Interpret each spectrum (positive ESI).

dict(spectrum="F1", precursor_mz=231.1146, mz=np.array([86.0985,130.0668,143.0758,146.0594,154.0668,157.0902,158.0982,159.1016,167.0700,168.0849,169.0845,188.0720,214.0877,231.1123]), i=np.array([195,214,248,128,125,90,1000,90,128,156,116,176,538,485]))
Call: C13H15N2O2+; most likely C13H14N2O2 as [M+H]+. No structure assigned. This scan alone may not settle the call. (p = 0.86). Eluted at 96 s.
Candidates for C13H14N2O2 [M+H]+, with the chance of each: 0.33 Tetrahydroharman-3-carboxylic acid, CC1NC(C(=O)O)Cc2c1[nH]c1ccccc21 | 0.03 CC1Cc2c([nH]c3ccccc23)C(C(=O)O)N1 | 0.64 something else
Assigned peaks: m/z 130.0668 C9H8N+ loss of C4H7NO2 | m/z 154.0668 C11H8N+ loss of C2H7NO2 | m/z 158.0982 C11H12N+ loss of C2H3NO2 | m/z 188.0720 C11H10NO2+ loss of C2H5N | m/z 214.0877 C13H12NO2+ loss of NH3 | m/z 231.1123 precursor

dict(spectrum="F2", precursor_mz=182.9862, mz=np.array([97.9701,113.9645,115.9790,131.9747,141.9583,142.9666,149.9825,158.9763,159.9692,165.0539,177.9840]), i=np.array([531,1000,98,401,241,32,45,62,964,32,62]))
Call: Likely inorganic or metal-containing ion. (p = 0.80). Eluted at 76 s.

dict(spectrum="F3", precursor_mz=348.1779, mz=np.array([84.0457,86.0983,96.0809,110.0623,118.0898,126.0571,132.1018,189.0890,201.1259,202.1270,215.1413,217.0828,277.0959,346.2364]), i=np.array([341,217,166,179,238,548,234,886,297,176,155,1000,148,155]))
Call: Best ion formula, uncertain: C14H26N3O7+. Eluted at 76 s.

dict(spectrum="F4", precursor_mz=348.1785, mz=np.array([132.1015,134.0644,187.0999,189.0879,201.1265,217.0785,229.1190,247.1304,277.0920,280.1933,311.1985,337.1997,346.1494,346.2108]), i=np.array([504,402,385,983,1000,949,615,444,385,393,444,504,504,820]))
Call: No annotation. Eluted at 79 s.

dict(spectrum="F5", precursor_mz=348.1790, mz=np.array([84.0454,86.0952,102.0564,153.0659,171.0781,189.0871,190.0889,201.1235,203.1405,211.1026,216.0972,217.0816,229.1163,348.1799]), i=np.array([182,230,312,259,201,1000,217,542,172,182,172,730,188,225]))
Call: Fragments with one fitting formula: 102.0564 C4H8NO2+, 84.0454 C4H6NO+. Often a marker: 84.0454 (glutamate or glutamine fragment); isomers are possible. Eluted at 71 s.

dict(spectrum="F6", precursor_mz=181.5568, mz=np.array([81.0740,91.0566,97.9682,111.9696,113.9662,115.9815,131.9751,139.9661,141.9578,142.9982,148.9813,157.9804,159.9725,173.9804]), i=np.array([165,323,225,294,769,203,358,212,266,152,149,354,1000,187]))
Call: Likely inorganic or metal-containing ion. (p = 0.65). Eluted at 93 s.

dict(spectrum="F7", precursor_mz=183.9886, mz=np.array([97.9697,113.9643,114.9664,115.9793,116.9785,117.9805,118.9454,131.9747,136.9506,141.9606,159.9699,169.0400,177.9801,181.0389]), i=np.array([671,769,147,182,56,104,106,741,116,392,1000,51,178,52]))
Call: Likely inorganic or metal-containing ion. (p = 0.80). Eluted at 90 s.

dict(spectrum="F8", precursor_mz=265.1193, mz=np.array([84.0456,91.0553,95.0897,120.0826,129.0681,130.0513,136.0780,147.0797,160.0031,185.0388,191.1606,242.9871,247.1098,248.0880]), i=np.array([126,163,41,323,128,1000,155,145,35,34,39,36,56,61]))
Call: Likely Phenylacetylglutamine, NC(=O)CCC(NC(=O)Cc1ccccc1)C(=O)O (C13H16N2O4, [M+H]+). Class: Carboxylic acids and derivatives. This scan alone may not settle the call. (p = 0.89). Eluted at 78 s.
Candidates for C13H16N2O4 [M+H]+, with the chance of each: 0.89 Phenylacetylglutamine, NC(=O)CCC(NC(=O)Cc1ccccc1)C(=O)O | 0.11 something else
Assigned peaks: m/z 84.0456 C4H6NO+ loss of C9H11NO3 | m/z 91.0553 C7H7+ benzyl/tropylium | m/z 130.0513 C5H8NO3+ loss of C8H9NO | m/z 247.1098 C13H15N2O3+ loss of H2O

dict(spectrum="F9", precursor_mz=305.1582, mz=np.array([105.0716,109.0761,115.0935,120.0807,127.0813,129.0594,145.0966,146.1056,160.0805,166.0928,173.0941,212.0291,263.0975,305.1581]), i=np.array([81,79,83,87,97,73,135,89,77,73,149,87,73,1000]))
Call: Fragments with one fitting formula: 120.0807 C8H10N+, 109.0761 C6H9N2+. Often a marker: 120.0807 (phenylalanine immonium); isomers are possible. Eluted at 90 s.

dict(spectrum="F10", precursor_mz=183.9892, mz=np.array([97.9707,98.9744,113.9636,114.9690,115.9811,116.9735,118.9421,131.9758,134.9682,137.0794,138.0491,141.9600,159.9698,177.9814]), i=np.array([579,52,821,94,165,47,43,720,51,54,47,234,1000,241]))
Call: Likely inorganic or metal-containing ion. (p = 0.80). Eluted at 85 s.

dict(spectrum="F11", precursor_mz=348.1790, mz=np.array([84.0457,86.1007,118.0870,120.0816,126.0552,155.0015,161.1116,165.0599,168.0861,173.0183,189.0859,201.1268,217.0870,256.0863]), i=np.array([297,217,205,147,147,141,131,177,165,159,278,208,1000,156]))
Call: Fragments with one fitting formula: 120.0816 C8H10N+, 118.0870 C5H12NO2+, 84.0457 C4H6NO+. Often a marker: 84.0457 (glutamate or glutamine fragment); isomers are possible. Eluted at 78 s.

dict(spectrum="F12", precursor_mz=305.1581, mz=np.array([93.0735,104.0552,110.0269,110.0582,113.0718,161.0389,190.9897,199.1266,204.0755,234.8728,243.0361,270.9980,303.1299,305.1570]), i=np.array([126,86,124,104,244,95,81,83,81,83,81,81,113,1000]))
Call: Fragments with one fitting formula: 113.0718 C5H9N2O+. Eluted at 88 s.

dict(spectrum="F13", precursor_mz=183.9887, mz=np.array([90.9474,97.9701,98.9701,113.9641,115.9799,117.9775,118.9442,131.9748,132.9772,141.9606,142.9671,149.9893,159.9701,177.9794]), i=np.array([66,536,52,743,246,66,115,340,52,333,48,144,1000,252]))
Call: Likely inorganic or metal-containing ion. (p = 0.80). Eluted at 87 s.

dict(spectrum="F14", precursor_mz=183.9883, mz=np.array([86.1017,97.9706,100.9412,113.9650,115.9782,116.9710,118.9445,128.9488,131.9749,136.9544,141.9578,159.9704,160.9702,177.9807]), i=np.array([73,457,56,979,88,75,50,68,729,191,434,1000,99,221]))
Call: Likely inorganic or metal-containing ion. (p = 0.80). Eluted at 96 s.

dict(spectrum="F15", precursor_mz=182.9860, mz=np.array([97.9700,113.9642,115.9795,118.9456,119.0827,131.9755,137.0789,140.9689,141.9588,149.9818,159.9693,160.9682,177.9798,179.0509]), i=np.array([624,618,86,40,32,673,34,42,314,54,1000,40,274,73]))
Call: Likely inorganic or metal-containing ion. (p = 0.80). Eluted at 75 s.

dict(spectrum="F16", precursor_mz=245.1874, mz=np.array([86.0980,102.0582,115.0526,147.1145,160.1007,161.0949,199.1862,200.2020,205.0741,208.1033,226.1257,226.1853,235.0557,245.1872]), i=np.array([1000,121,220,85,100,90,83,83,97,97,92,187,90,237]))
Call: Best ion formula, uncertain: C12H25N2O3+. This scan alone may not settle the call. Much of the strong signal is not assigned to this ion. Eluted at 89 s.

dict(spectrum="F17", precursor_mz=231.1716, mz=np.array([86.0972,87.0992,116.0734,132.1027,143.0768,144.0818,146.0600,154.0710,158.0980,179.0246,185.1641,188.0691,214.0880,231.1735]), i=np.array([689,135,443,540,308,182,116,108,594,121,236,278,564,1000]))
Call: Fragments with one fitting formula: 86.0972 C5H12N+. Often a marker: 86.0972 (leucine or isoleucine immonium); isomers are possible. Eluted at 81 s.

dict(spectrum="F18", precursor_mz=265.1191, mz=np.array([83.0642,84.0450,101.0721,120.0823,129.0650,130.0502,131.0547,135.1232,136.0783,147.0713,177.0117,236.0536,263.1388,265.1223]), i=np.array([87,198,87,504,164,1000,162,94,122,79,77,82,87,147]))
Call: [M+H]+ of C13H16N2O4; best candidate, uncertain: Phenylacetylglutamine, NC(=O)CCC(NC(=O)Cc1ccccc1)C(=O)O. Class: Carboxylic acids and derivatives. (p = 0.58). Eluted at 76 s.
Candidates for C13H16N2O4 [M+H]+, with the chance of each: 0.58 Phenylacetylglutamine, NC(=O)CCC(NC(=O)Cc1ccccc1)C(=O)O | 0.42 something else
Assigned peaks: m/z 84.0450 C4H6NO+ loss of C9H11NO3 | m/z 101.0721 C4H9N2O+ loss of C9H8O3 | m/z 120.0823 C8H10N+ loss of C5H7NO4 | m/z 130.0502 C5H8NO3+ loss of C8H9NO | m/z 265.1223 precursor

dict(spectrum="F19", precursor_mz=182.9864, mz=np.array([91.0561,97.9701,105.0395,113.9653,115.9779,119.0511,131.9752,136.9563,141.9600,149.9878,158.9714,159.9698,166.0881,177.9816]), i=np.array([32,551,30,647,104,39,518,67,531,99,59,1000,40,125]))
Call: Likely inorganic or metal-containing ion. (p = 0.80). Eluted at 77 s.

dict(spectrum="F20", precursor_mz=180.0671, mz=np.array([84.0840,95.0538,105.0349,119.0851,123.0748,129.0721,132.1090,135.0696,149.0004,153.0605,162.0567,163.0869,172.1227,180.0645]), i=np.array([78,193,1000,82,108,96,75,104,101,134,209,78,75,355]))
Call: [M+H]+ of C9H9NO3; a weak lead is Hippuric acid, O=C(O)CNC(=O)c1ccccc1 or something close to it. Class: Benzene and substituted derivatives. This scan alone may not settle the call. (p = 0.54). Eluted at 78 s.
Candidates for C9H9NO3 [M+H]+, with the chance of each: 0.35 Hippuric acid, O=C(O)CNC(=O)c1ccccc1 | 0.07 O=C(O)CNC=C1C=CC=CC1=O | 0.58 something else
Assigned peaks: m/z 105.0349 C7H5O+ loss of C2H5NO2 | m/z 135.0696 C8H9NO+• | m/z 162.0567 C9H8NO2+ loss of H2O | m/z 180.0645 precursor

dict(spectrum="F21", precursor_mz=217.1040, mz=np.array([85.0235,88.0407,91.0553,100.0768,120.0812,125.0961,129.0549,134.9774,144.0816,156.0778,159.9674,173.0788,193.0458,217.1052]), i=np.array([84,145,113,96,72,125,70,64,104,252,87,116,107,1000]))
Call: Fragments with one fitting formula: 91.0553 C7H7+. Often a marker: 91.0553 (benzyl or tropylium); isomers are possible. Eluted at 91 s.

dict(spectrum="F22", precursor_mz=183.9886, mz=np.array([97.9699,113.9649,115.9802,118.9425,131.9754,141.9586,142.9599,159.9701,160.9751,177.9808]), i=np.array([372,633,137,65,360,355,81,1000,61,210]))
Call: Likely inorganic or metal-containing ion. (p = 0.80). Eluted at 95 s.

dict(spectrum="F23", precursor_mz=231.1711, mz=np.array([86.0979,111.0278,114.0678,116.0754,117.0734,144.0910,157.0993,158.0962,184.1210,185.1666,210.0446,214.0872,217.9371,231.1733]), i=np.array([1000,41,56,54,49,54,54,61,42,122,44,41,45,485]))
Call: C11H23N2O3+; most likely C11H22N2O3 as [M+H]+. No structure assigned. Much of the strong signal is not assigned to this ion. Eluted at 71 s.

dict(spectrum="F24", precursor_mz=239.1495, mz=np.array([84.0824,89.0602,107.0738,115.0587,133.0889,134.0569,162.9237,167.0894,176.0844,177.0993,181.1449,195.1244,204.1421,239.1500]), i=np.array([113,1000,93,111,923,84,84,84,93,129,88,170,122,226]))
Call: Fragments with one fitting formula: 89.0602 C4H9O2+. Often a marker: 89.0602 (polyethylene glycol unit); isomers are possible. Eluted at 65 s.

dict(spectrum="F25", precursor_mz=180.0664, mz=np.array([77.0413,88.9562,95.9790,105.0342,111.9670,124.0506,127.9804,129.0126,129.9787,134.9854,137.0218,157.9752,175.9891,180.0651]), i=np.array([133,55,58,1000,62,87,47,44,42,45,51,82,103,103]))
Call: Ion formula C9H10NO3+; adduct and structure open. Class: Benzene and substituted derivatives. This scan alone may not settle the call. (p = 0.98). Eluted at 73 s.
Assigned peaks: m/z 105.0342 C7H5O+ loss of C2H5NO2 | m/z 180.0651 precursor

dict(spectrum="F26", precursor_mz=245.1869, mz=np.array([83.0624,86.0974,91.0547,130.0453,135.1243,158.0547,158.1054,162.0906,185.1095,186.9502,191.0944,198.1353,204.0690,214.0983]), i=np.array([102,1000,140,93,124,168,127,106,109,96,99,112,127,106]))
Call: Best ion formula, uncertain: C12H25N2O3+. Class: Carboxylic acids and derivatives. (p = 0.71). Eluted at 87 s.
Assigned peaks: m/z 86.0974 C5H12N+ loss of C7H13NO3 | m/z 91.0547 C7H7+ loss of C5H18N2O3

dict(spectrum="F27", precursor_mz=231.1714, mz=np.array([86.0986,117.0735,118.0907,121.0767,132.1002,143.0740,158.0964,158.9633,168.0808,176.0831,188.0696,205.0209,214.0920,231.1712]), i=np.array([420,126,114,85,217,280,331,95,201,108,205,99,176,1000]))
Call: Ion formula C11H23N2O3+; adduct and structure open. This scan alone may not settle the call. Much of the strong signal is not assigned to this ion. Eluted at 84 s.

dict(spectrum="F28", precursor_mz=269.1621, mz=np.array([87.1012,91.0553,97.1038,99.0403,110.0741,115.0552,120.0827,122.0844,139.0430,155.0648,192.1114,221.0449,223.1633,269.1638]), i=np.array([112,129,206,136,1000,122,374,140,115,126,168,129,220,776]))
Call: Fragments with one fitting formula: 115.0552 C9H7+, 91.0553 C7H7+. Eluted at 74 s.

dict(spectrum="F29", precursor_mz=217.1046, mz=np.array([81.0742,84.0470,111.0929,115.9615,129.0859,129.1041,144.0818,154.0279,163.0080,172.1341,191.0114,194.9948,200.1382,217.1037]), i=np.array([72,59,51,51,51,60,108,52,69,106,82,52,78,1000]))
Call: Unassigned. Eluted at 87 s.

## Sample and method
Source: Homo sapiens
Acquired on: maXis
Preparation in this study: Fecal extracts analysed by untargeted LC-MS/MS on a Bruker maXis qTOF mass spectrometer.
Run details: method: maXis qTOF LC-MS/MS; material: feces; plant types per week: fewer than 5
Project: Feature-Based Molecular Networking Workshop - American Gut subset with metadata for plant consumption
